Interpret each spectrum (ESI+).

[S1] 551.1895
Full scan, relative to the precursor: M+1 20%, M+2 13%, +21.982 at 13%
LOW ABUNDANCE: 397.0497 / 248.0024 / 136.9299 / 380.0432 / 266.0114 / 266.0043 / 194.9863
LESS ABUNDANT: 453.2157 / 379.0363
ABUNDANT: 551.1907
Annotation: Tentatively decanoyl-4'-phosphopantetheine, CCCCCCCCCC(=O)SCCNC(=O)CCNC(=O)C(O)C(C)(C)COP(=O)(O)O (C21H41N2O8PS, [M+K]+). Class: Carboxylic acids and derivatives. Another ion of the same compound would help confirm this. Elutes at 590 s. Energy setting: 15.
Peak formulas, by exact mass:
- 551.1907 C21H41KN2O8PS+ (precursor)
- 397.0497 C12H23KO8PS+
- 379.0363 C12H21KO7PS+

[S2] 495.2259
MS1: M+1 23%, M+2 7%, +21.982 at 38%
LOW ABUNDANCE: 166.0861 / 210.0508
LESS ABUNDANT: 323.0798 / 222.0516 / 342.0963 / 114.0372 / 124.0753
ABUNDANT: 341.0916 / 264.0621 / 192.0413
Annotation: Ion formula probably C21H40N2O7PS+. Another ion of the same compound would help confirm this. Elutes at 602 s. Energy setting: 15.
Peak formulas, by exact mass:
- 341.0916 C11H22N2O6PS+
- 323.0798 C11H20N2O5PS+
- 166.0861 C9H12NO2+
- 124.0753 C7H10NO+
- 114.0372 C5H8NS+

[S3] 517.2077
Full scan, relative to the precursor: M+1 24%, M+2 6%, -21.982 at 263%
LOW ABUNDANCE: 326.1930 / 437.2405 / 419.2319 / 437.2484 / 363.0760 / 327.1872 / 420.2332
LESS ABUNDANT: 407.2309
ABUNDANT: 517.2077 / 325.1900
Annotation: Ion formula probably C21H39N2NaO7PS+. Another ion of the same compound would help confirm this. Elutes at 602 s. Energy setting: 15.
Peak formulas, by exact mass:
- 517.2077 C21H39N2NaO7PS+ (precursor)
- 437.2484 C21H39N2NaO4P+ loss of SO3
- 419.2319 C21H36N2NaO3S+ loss of H3PO4

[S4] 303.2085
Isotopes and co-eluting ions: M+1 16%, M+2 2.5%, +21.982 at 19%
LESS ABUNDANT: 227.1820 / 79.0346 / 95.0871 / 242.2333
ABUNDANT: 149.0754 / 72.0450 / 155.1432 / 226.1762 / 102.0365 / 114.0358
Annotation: Tentative formulas, best first: C15H31N2O2S+ (score 0.21, explains 73%). Elutes at 616 s. Energy setting: 15.

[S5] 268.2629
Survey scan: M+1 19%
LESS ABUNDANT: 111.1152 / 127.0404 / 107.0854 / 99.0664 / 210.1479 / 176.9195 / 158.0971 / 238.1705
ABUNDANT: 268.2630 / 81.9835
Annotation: Ion formula probably C17H34NO+. This scan alone may not settle the call. Elutes at 653 s. Energy setting: 15.

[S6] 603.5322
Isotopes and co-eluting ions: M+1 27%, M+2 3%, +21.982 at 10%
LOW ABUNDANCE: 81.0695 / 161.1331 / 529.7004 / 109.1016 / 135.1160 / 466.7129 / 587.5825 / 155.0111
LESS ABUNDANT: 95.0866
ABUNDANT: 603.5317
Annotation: Ion formula probably C39H71O4+. The call may need more than this one scan. Elutes at 717 s. Energy setting: 15.

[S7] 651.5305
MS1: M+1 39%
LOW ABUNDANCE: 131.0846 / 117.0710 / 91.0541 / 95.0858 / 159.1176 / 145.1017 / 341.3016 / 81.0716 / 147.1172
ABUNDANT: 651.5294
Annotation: C43H71O4+; most likely C43H72O5 as [M+H-H2O]+. No structure assigned. Class: Glycerolipids. Elutes at 767 s. Energy setting: 15.
Peak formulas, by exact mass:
- 651.5294 C43H71O4+ (precursor)
- 341.3016 C21H41O3+
- 159.1176 C12H15+
- 147.1172 C11H15+
- 145.1017 C11H13+
- 131.0846 C10H11+
- 117.0710 C9H9+
- 95.0858 C7H11+
- 91.0541 C7H7+

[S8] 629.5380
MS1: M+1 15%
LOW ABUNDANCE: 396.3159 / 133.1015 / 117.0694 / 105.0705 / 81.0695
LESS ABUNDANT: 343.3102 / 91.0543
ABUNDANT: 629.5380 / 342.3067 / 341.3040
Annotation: Ion formula probably C41H71O4+. What was isolated is the M+2 isotope of that ion. Elutes at 780 s. Energy setting: 15.

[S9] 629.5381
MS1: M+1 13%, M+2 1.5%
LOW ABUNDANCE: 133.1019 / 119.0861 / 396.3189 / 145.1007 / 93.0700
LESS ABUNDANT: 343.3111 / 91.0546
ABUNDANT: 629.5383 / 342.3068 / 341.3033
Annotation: No confident match or formula. Elutes at 843 s. Energy setting: 15.

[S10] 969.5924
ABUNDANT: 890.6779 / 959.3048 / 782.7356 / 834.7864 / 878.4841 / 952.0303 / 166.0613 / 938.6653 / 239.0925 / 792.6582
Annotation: Unknown. The spectrum may be mixed. Elutes at 891 s. Energy setting: 15.

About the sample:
MS platform: Waters SYNAPT G2-S
